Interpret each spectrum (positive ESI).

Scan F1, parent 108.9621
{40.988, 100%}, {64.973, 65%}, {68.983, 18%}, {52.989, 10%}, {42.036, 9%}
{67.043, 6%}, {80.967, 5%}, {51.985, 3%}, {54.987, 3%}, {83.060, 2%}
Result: Reads as inorganic or metal-containing ion. Estimated probability 0.80.

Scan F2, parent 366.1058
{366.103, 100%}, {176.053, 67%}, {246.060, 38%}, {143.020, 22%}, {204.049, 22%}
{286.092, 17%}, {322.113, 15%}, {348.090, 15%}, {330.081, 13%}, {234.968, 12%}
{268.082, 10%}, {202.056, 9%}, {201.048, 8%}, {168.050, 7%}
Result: Not annotated.

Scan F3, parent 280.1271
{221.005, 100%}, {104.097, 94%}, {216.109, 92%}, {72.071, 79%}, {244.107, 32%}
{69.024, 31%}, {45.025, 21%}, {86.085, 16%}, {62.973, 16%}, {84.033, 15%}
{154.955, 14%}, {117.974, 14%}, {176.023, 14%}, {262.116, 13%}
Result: Neutral losses: H2O to 262.116, 2 H2O to 244.107, C6H8O6 to 104.097.

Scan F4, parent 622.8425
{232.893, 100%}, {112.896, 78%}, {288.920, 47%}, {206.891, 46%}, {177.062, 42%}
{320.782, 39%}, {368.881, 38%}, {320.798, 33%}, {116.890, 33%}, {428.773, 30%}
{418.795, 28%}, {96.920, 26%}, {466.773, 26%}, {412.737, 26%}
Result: Reads as inorganic or metal-containing ion. Estimated probability 0.65.

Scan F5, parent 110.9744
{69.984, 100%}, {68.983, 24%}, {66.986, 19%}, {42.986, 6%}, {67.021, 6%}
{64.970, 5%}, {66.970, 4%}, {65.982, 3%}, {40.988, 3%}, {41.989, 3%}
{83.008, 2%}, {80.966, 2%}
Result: Reads as inorganic or metal-containing ion. Estimated probability 0.65.

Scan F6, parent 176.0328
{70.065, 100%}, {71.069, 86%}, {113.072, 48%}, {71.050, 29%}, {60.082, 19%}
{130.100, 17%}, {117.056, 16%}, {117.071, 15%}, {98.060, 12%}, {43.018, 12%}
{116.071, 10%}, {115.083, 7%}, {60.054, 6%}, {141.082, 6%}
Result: Fragments with one fitting formula: 98.060 C5H8NO+, 43.018 C2H3O+.

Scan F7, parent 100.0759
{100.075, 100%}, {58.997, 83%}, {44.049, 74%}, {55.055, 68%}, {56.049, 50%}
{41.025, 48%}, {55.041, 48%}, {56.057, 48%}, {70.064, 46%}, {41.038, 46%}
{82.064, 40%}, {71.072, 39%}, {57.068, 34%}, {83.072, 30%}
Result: Neutral losses: CH3NO to 55.055. Fragments with one fitting formula: 56.049 C3H6N+, 55.055 C4H7+, 44.049 C2H6N+, 41.038 C3H5+.

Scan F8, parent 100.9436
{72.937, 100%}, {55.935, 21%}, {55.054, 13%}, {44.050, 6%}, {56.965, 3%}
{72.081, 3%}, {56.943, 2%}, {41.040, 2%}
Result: Unknown.

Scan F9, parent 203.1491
{85.029, 100%} [C4H5O2+ (C4H14N4 lost)], {70.065, 61%} [C4H8N+ (C4H11N3O2 lost)], {116.070, 40%} [C5H10NO2+ (C3H9N3 lost)], {71.061, 28%} [C3H7N2+ (C5H12N2O2 lost)], {88.088, 20%}
{100.076, 16%} [C5H10NO+ (C3H9N3O lost)], {60.081, 11%} [C3H10N+ (C5H9N3O2 lost)], {46.066, 11%}, {158.126, 10%}, {59.075, 7%}
{72.083, 6%}, {115.085, 5%} [C5H11N2O+ (C3H8N2O lost)], {72.044, 5%} [C3H6NO+ (C5H13N3O lost)], {143.116, 5%}
Result: Ion C8H19N4O2+, likely [M+H]+ of C8H18N4O2; structure open. Estimated probability 0.76.
Possible structures for C8H18N4O2 [M+H]+ (probability): Symmetric dimethylarginine, CN=C(NC)NCCCC(N)C(=O)O 20%; not listed 80%

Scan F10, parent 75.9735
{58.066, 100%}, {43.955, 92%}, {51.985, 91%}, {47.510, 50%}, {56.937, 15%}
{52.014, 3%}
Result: Reads as inorganic or metal-containing ion. Estimated probability 0.80.

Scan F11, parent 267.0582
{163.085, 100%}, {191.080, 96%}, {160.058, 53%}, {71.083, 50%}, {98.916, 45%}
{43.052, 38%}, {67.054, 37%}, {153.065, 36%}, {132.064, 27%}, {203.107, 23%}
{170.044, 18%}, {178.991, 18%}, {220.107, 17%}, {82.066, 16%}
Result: Fragments with one fitting formula: 82.066 C5H8N+, 67.054 C5H7+.

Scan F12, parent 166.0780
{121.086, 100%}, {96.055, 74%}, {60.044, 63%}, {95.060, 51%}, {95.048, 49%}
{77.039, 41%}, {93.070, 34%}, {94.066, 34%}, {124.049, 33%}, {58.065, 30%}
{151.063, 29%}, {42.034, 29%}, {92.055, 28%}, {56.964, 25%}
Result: Not annotated.

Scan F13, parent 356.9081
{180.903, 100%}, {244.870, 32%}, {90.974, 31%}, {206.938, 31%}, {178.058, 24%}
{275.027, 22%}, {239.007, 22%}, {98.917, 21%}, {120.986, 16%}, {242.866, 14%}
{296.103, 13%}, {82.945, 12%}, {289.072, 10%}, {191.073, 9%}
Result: Reads as inorganic or metal-containing ion. Estimated probability 0.65.

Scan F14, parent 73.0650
{45.033, 100%} [C2H5O+ (C2H4 lost)], {55.017, 80%}, {43.018, 73%} [C2H3O+ (C2H6 lost)], {55.054, 73%} [C4H7+ (H2O lost)], {58.041, 65%}
{44.996, 47%}, {44.979, 25%}, {53.038, 22%}, {41.038, 19%} [C3H5+ (CH4O lost)], {56.965, 11%}
{56.057, 10%}, {42.033, 9%}, {55.933, 7%}, {57.052, 6%}
Result: Ion C4H9O+, likely [M+H]+ of C4H8O; structure open. Estimated probability 0.99.

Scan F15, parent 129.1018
{84.080, 100%} [C5H10N+ (CH3NO lost)], {56.050, 79%} [C3H6N+ (C3H7NO lost)], {83.060, 32%} [C4H7N2+ (C2H6O lost)], {41.039, 32%} [C3H5+ (C3H8N2O lost)], {58.065, 27%} [C3H8N+ (C3H5NO lost)]
{56.013, 21%} [C2H2NO+ (C4H11N lost)], {84.045, 21%} [C4H6NO+ (C2H7N lost)], {83.007, 18%}, {111.053, 15%}, {54.035, 15%} [C3H4N+ (C3H9NO lost)]
{70.063, 14%}, {44.049, 13%} [C2H6N+ (C4H7NO lost)], {68.964, 11%}, {68.048, 10%}
Result: Ion C6H13N2O+, likely [M+H]+ of C6H12N2O; structure open. Estimated probability 0.90.
Possible structures for C6H12N2O [M+H]+ (probability): NC1CCCCNC1=O 23%; Nipecotamide, NC(=O)C1CCCNC1 4%; not listed 73%

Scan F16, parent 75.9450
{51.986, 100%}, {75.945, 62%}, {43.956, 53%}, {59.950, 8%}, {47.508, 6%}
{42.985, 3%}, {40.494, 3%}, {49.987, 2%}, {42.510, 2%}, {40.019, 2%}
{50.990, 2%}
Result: Reads as inorganic or metal-containing ion. Estimated probability 0.80.

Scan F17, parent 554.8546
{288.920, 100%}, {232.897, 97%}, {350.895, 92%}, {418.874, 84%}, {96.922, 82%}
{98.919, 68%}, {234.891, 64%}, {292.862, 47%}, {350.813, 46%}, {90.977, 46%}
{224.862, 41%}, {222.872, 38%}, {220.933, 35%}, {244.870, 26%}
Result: Reads as inorganic or metal-containing ion. Estimated probability 0.65.

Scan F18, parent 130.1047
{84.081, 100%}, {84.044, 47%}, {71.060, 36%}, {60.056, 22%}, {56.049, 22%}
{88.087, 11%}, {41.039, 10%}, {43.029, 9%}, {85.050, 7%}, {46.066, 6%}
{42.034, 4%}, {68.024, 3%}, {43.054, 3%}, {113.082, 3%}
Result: Unassigned.

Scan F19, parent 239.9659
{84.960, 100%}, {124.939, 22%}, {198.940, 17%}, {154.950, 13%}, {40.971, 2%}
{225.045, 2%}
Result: Reads as inorganic or metal-containing ion. Estimated probability 0.80.

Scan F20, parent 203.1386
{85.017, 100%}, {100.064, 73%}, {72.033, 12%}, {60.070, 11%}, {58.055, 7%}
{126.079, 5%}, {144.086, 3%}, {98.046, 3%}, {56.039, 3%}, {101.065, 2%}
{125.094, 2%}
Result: Ion formula probably C9H19N2O3+. Estimated probability 0.71.

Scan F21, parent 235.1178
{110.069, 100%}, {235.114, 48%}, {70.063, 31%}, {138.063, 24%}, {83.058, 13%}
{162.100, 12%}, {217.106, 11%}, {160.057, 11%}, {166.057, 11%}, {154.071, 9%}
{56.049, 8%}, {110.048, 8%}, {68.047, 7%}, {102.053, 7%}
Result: Ion formula probably C11H15N4O2+. A better scan would help confirm this. Much of the strong signal is not assigned to this ion.

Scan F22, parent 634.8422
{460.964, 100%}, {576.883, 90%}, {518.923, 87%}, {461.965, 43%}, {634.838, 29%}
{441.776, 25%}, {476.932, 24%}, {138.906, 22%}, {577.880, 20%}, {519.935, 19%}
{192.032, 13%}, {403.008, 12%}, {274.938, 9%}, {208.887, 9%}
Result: Reads as inorganic or metal-containing ion. Estimated probability 0.65.

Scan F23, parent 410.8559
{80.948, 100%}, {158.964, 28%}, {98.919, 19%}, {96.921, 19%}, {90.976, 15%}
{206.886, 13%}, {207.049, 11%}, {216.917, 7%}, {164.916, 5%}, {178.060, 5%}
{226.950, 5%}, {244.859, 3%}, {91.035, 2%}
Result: Reads as inorganic or metal-containing ion. Estimated probability 0.80.

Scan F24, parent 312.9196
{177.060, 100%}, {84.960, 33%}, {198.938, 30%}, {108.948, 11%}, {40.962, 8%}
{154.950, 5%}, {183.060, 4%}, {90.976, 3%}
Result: Reads as inorganic or metal-containing ion. Estimated probability 0.65.

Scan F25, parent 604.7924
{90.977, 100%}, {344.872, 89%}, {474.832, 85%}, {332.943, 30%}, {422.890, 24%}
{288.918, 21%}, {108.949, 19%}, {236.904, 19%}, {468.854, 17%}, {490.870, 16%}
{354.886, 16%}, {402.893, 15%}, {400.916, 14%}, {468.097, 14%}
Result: Reads as inorganic or metal-containing ion. Estimated probability 0.65.

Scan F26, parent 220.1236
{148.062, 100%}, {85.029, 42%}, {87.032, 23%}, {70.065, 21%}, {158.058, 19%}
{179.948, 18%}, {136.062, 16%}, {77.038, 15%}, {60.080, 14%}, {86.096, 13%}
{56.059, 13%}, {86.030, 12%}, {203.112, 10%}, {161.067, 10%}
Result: No confident match or formula.

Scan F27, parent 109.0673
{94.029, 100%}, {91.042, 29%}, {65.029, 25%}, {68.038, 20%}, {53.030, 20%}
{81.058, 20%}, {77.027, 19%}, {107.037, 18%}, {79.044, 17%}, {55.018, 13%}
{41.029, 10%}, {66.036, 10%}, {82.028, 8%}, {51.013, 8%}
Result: Not annotated.

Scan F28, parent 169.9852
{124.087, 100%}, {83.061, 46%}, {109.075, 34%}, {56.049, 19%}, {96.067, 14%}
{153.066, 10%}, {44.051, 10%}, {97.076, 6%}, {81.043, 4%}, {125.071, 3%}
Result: No confident match or formula.

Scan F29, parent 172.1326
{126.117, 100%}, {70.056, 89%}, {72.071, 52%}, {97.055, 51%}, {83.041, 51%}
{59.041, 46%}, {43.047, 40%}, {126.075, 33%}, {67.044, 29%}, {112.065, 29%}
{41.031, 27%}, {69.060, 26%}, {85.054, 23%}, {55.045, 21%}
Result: Ion formula probably C9H18NO2+. Much of the strong signal is not assigned to this ion.

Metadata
Species: Homo sapiens
Acquired on: 6545 Q-TOF LC/MS
Study: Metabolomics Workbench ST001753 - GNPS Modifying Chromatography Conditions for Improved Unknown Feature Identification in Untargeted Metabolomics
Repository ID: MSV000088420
